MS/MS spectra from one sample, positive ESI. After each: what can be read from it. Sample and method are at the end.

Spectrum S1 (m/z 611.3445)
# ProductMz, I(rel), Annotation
91.888, 0.02, 
108.081, 0.14, C7H10N+
126.092, 0.05, C7H12NO+
150.091, 0.34, C9H12NO+
151.095, 0.03, 
166.087, 0.02, 
168.102, 1.00, C9H14NO2+
169.105, 0.07, 
180.102, 0.04, 
194.082, 0.02, 
213.115, 0.02, 
233.165, 0.03, 
234.166, 0.02, 
275.175, 0.17, C16H23N2O2+
276.180, 0.03, 
293.186, 0.68, C16H25N2O3+
294.189, 0.12, 
303.169, 0.03, 
319.165, 0.03, 
337.413, 0.02, 
372.121, 0.02, 
375.049, 0.02, 
570.362, 0.02, 
596.825, 0.02, 
Best ion formula, uncertain: C33H47N4O7+. Class: Tetrapyrroles and derivatives. It comes off at 3.9 min.

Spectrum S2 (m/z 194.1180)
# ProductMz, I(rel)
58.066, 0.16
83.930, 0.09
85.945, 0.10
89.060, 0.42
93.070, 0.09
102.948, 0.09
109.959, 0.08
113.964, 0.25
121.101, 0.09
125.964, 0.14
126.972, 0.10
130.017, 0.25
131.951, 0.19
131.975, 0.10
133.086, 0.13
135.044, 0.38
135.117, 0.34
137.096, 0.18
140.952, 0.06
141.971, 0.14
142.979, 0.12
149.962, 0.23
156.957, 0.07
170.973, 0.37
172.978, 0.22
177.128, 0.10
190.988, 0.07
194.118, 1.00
Best ion formula, uncertain: C11H16NO2+. A better scan would help confirm this. It comes off at 3.7 min.

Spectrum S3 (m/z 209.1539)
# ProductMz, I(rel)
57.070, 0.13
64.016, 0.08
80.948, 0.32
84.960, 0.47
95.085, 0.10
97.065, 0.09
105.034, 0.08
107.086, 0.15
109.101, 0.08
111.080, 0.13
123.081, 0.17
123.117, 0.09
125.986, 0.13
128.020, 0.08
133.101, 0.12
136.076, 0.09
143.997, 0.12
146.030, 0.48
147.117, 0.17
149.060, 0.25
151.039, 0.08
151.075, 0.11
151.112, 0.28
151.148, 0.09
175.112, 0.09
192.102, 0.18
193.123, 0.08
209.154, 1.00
The ion is C13H21O2+. A better scan would help confirm this. It comes off at 3.7 min.

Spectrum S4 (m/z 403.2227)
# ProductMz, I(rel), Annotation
55.055, 0.03, 
61.948, 0.03, 
83.086, 0.07, C6H11+
121.047, 0.03, 
126.091, 0.07, C7H12NO+
132.995, 0.03, 
154.995, 0.03, 
160.814, 0.03, 
161.132, 0.03, 
200.107, 0.52, C13H14NO+
201.111, 0.12, 
203.068, 0.03, 
203.865, 0.04, 
218.117, 0.11, C13H16NO2+
221.054, 0.03, 
242.117, 0.05, C15H16NO2+
245.964, 0.03, 
246.110, 0.19, 
247.114, 0.03, 
259.144, 0.03, 
260.128, 1.00, C15H18NO3+
261.132, 0.24, 
277.216, 0.07, C18H29O2+
319.989, 0.03, 
Best ion formula, uncertain: C22H31N2O5+. Another ion of the same compound would help confirm this. It comes off at 3.8 min.

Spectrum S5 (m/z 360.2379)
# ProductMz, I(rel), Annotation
51.907, 0.04, 
90.977, 0.09, 
99.044, 0.06, C5H7O2+
113.060, 0.06, C6H9O2+
145.073, 0.05, 
149.059, 0.06, C9H9O2+
155.142, 0.05, 
165.031, 0.04, 
188.092, 0.05, C8H14NO4+
199.941, 0.05, 
201.001, 0.06, 
202.144, 0.05, C10H20NO3+
205.063, 0.05, 
225.854, 0.04, 
244.154, 1.00, C12H22NO4+
245.158, 0.17, 
283.107, 0.06, 
286.201, 0.23, C15H28NO4+ (C3H6O2 lost)
287.204, 0.10, 
303.161, 0.05, 
345.153, 0.06, 
360.238, 0.40, C18H34NO6+ (precursor)
Best ion formula, uncertain: C18H34NO6+. A better scan would help confirm this. It comes off at 3.9 min.

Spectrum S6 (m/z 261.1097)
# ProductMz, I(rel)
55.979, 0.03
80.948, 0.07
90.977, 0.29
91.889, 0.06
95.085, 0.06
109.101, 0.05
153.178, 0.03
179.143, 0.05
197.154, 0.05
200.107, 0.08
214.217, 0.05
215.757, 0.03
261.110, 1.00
The ion is C13H18NaO4+. Another ion of the same compound would help confirm this. It comes off at 3.8 min.

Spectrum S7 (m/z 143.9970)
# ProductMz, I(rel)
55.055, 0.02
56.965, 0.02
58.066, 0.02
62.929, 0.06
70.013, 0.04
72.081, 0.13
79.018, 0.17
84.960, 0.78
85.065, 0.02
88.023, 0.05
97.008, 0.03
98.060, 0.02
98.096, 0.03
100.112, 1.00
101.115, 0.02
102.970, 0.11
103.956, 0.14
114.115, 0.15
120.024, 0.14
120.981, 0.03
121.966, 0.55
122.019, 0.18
Low-mass fragments fit 79.018 C5H3O+. It comes off at 3.8 min.

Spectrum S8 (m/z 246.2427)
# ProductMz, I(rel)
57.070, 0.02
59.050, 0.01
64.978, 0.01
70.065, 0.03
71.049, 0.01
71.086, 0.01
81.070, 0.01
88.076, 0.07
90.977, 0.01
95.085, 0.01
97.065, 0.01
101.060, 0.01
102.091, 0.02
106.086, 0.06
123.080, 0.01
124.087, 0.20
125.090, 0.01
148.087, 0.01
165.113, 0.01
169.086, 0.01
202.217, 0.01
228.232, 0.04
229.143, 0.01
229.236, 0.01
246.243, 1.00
The ion is C14H32NO2+. It comes off at 3.7 min.

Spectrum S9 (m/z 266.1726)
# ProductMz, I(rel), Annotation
54.050, 0.01, 
60.074, 0.01, 
74.999, 0.01, 
90.976, 0.02, 
95.086, 0.01, C7H11+
97.031, 0.01, 
109.101, 0.01, C8H13+
119.034, 0.01, 
119.050, 0.01, C8H7O+
123.080, 0.01, C8H11O+
222.146, 0.02, C11H21NNaO2+ (C2H4O lost)
223.258, 0.01, 
262.183, 0.01, 
266.172, 1.00, C13H25NNaO3+ (precursor)
Best ion formula, uncertain: C13H25NNaO3+. A better scan would help confirm this. It comes off at 3.8 min.

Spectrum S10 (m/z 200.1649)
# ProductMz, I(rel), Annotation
55.935, 0.05, 
57.034, 0.04, C3H5O+
67.055, 0.32, C5H7+
81.070, 0.07, C6H9+
83.086, 0.05, C6H11+
85.065, 0.11, C5H9O+
88.969, 0.05, 
91.054, 0.04, C7H7+
95.086, 0.19, C7H11+
109.101, 1.00, C8H13+ (C3H9NO2 lost)
110.105, 0.10, 
111.081, 0.04, C7H11O+ (C4H11NO lost)
115.980, 0.07, 
119.086, 0.13, C9H11+ (C2H11NO2 lost)
123.117, 0.06, C9H15+ (C2H7NO2 lost)
128.144, 0.15, 
128.951, 0.28, 
131.974, 0.19, 
135.946, 0.10, 
137.096, 0.17, C9H13O+ (C2H9NO lost)
146.962, 0.07, 
154.123, 0.06, C9H16NO+ (C2H6O lost)
155.107, 0.38, C9H15O2+ (C2H7N lost)
158.961, 0.09, 
159.969, 0.07, 
172.133, 0.05, C9H18NO2+ (C2H4 lost)
173.117, 0.48, 
200.165, 0.45, C11H22NO2+ (precursor)
Best ion formula, uncertain: C11H22NO2+. The call may need more than this one scan. It comes off at 3.8 min.

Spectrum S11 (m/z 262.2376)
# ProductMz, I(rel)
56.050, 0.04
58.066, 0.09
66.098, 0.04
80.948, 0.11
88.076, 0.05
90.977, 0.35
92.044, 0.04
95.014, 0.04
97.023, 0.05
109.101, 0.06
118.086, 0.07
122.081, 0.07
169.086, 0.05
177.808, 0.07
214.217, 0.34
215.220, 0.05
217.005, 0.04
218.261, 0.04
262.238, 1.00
The ion is C14H32NO3+. A better scan would help confirm this. It comes off at 3.8 min.

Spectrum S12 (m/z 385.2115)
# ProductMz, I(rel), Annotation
55.055, 0.05, C4H7+
83.086, 0.09, C6H11+
123.042, 0.04, 
126.092, 0.09, C7H12NO+
131.087, 0.03, 
137.058, 0.05, 
158.097, 0.04, 
171.041, 0.03, 
180.184, 0.04, 
187.861, 0.03, 
200.107, 0.63, C13H14NO+
201.111, 0.09, 
218.117, 0.15, C13H16NO2+
221.095, 0.03, 
222.748, 0.04, 
236.236, 0.04, 
242.117, 0.08, C15H16NO2+
247.881, 0.04, 
260.128, 1.00, C15H18NO3+
261.132, 0.19, 
263.740, 0.03, 
Best ion formula, uncertain: C22H29N2O4+. It comes off at 3.8 min.

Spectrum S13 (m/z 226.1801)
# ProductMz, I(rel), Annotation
55.055, 0.12, C4H7+
57.070, 0.11, C4H9+
67.055, 0.11, C5H7+
69.070, 0.13, C5H9+
81.070, 0.32, C6H9+
83.086, 0.29, C6H11+
90.977, 1.00, 
93.070, 0.12, C7H9+
95.085, 0.30, C7H11+
97.065, 0.09, C6H9O+
97.101, 0.20, C7H13+
107.086, 0.23, C8H11+
109.101, 0.07, C8H13+
111.080, 0.08, C7H11O+
114.091, 0.08, C6H12NO+
121.101, 0.20, C9H13+
124.112, 0.09, C8H14N+
138.128, 0.07, C9H16N+ (C4H8O2 lost)
158.964, 0.09, 
163.148, 0.38, C12H19+ (CH5NO2 lost)
173.133, 0.10, C13H17+ (2 H2O + NH3 lost)
180.175, 0.81, C12H22N+ (CH2O2 lost)
181.159, 0.11, C12H21O+ (CH3NO lost)
181.178, 0.12, 
198.186, 0.10, C12H24NO+ (CO lost)
208.170, 0.18, C13H22NO+ (H2O lost)
209.154, 0.25, C13H21O2+ (NH3 lost)
226.180, 0.98, C13H24NO2+ (precursor)
Best ion formula, uncertain: C13H24NO2+. It comes off at 3.8 min.

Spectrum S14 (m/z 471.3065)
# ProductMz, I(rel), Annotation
62.060, 0.04, 
64.978, 0.02, 
81.070, 0.06, C6H9+
84.081, 0.04, 
102.091, 1.00, C5H12NO+
103.095, 0.03, 
123.117, 0.13, C9H15+
128.107, 0.03, 
184.170, 0.03, 
401.304, 0.04, 
471.307, 0.13, C24H43N2O7+ (precursor)
Likely formula C24H42N2O7 ([M+H]+, ion C24H43N2O7+). It comes off at 3.8 min.

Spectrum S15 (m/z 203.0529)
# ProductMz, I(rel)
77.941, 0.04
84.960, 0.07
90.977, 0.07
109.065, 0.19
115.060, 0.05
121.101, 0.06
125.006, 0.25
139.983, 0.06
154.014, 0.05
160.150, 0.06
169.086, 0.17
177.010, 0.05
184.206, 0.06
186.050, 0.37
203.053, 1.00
The ion is C12H11OS+. A better scan would help confirm this. It comes off at 3.7 min.

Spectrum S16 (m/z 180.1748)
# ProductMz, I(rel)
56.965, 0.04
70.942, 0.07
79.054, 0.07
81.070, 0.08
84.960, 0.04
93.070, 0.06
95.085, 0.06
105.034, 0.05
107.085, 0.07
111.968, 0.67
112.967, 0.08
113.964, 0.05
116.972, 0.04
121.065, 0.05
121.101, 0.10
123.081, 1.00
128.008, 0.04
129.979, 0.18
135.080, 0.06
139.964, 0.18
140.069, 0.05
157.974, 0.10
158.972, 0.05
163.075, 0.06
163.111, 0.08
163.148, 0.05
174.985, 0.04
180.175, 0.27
The ion is C12H22N+. A better scan would help confirm this. Some main peaks are unassigned, so the spectrum may be mixed. It comes off at 3.8 min.

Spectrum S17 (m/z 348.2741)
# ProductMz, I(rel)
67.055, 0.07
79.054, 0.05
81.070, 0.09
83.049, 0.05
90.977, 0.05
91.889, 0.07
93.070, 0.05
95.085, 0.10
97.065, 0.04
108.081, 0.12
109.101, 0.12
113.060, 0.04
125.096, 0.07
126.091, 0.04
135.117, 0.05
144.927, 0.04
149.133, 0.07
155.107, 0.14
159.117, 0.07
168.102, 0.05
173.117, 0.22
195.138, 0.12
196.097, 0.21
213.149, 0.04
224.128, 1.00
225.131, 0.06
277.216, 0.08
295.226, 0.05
Likely formula C18H34O5 ([M+NH4]+, ion C18H38NO5+). Some main peaks are unassigned, so the spectrum may be mixed. It comes off at 3.9 min.

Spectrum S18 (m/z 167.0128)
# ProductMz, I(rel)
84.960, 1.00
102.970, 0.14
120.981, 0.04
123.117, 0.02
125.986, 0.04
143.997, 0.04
Likely inorganic or metal-containing ion. It comes off at 3.9 min.

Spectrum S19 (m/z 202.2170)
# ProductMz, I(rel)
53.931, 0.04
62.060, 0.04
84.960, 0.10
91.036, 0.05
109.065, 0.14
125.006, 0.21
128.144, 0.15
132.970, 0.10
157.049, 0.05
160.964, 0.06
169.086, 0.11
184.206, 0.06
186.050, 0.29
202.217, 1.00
Best ion formula, uncertain: C12H28NO+. It comes off at 3.7 min.

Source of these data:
Sample origin: Homo sapiens
Instrument: Q Exactive
Material: stool
Clinical group: schizophrenia
Method: positive mode, Q Exactive
Study: Schizophrenia and aging study
